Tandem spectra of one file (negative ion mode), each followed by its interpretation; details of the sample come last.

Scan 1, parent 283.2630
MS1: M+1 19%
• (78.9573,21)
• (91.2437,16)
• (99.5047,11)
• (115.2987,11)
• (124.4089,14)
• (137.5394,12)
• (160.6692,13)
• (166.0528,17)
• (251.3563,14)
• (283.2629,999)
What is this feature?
Tentative composition C18H35O2-. tR 681 s. CE 35.

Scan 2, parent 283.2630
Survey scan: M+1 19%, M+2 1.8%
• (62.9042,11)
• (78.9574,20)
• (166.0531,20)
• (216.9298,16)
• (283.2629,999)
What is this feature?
Tentative composition C18H35O2-. tR 708 s. CE 35.

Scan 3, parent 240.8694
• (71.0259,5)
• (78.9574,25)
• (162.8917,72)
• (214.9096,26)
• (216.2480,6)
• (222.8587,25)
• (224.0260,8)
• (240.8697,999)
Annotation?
Reads as inorganic or metal-containing ion. Estimated probability 0.80. tR 688 s. CE 35.

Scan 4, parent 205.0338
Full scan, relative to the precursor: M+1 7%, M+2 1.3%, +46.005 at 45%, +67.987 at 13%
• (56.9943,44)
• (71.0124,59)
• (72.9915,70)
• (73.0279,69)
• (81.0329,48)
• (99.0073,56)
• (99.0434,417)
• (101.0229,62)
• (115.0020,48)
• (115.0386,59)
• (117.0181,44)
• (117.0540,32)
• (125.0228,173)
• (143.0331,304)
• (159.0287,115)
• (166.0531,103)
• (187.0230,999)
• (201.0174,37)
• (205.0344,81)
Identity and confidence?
Tentative composition C7H9O7-. The call may need more than this one scan. tR 670 s. CE 35.

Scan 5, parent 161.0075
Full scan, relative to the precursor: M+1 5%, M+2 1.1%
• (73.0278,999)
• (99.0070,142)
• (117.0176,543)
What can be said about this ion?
C5H5O6-; most likely C5H6O6 as [M-H]-. No structure assigned. Some main peaks are unassigned, so the spectrum may be mixed. tR 677 s. CE 35.

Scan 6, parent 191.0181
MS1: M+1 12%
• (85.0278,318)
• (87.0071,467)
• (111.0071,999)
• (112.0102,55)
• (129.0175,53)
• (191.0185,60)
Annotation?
Tentative composition C6H7O7-. This ion alone may not settle the call. Some main peaks are unassigned, so the spectrum may be mixed. tR 667 s. CE 35.

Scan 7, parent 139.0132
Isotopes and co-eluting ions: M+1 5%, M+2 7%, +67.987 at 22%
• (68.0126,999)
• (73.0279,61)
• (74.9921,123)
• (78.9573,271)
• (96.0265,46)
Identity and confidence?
Reads as inorganic or metal-containing ion. A better scan would help confirm this. Estimated probability 0.78. tR 660 s. CE 35.

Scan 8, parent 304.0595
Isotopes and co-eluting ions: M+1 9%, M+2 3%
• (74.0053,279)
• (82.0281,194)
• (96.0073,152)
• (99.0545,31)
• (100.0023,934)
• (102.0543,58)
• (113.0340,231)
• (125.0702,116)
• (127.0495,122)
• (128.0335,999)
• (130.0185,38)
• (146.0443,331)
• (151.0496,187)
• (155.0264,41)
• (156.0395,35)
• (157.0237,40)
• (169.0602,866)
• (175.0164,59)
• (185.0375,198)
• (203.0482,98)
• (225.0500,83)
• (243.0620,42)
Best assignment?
Unknown. tR 667 s. CE 35.

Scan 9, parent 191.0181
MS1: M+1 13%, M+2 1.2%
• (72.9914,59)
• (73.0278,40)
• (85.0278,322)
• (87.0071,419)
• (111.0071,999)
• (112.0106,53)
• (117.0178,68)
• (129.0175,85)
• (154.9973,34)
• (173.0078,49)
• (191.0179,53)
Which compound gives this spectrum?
Tentative composition C6H7O7-. A better scan would help confirm this. Some main peaks are unassigned, so the spectrum may be mixed. tR 691 s. CE 35.

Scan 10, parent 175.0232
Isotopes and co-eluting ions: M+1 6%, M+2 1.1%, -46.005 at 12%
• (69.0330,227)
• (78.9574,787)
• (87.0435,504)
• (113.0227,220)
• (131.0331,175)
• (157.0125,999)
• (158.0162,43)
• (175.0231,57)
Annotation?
Ion formula C6H7O6-; adduct and structure open. A better scan would help confirm this. Some main peaks are unassigned, so the spectrum may be mixed. tR 670 s. CE 35.

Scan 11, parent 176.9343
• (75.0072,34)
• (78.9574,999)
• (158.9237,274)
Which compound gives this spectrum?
Reads as inorganic or metal-containing ion. Estimated probability 0.80. tR 687 s. CE 35.

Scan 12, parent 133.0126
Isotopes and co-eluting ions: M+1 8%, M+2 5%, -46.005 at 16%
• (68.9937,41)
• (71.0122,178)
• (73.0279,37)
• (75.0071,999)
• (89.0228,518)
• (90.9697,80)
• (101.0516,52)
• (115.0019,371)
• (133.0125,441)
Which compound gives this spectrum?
Neutral losses: H2O to 115.0019, CO2 to 89.0228. tR 667 s. CE 35.

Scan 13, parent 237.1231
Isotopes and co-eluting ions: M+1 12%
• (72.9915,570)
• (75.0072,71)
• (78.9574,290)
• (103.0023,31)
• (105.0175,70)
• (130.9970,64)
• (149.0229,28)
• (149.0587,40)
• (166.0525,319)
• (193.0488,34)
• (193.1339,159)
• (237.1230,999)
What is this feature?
Tentative composition C12H17N2O3-. A better scan would help confirm this. tR 660 s. CE 35.

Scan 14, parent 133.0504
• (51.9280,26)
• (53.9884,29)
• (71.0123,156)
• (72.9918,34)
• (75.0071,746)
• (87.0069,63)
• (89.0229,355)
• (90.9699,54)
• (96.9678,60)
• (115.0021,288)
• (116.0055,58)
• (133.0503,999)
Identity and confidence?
Tentative composition C5H9O4-. Some main peaks are unassigned, so the spectrum may be mixed. The spectrum may be mixed. tR 663 s. CE 35.

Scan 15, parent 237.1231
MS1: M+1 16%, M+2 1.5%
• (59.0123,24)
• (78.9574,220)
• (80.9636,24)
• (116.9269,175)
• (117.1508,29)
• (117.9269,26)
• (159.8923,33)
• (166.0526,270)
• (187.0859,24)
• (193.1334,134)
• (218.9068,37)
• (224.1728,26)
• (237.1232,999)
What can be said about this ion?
Tentative composition C12H17N2O3-. A better scan would help confirm this. tR 708 s. CE 35.

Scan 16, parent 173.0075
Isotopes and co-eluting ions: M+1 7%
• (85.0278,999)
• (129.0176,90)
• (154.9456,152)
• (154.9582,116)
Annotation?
C6H5O6-; most likely C6H6O6 as [M-H]-. No structure assigned. Some main peaks are unassigned, so the spectrum may be mixed. tR 697 s. CE 35.

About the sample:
Organism: Mus musculus
Mass spectrometer: Thermo Q Exactive Orbitrap
Preparation in this study: Tissue homogenized in 80% methanol by bead mill, serum extracted with methanol, dried and reconstituted in 50% acetonitrile; ZIC-pHILIC UHPLC on Q Exactive Orbitrap, polarity switching.
Sample metadata: treatment: 13C-glucose infusion of dam for 3 hours; material: fetal heart; time: embryonic day 10; genotype: Akita diabetic dam; health: diabetic pregnancy (hyperglycemic)
Title: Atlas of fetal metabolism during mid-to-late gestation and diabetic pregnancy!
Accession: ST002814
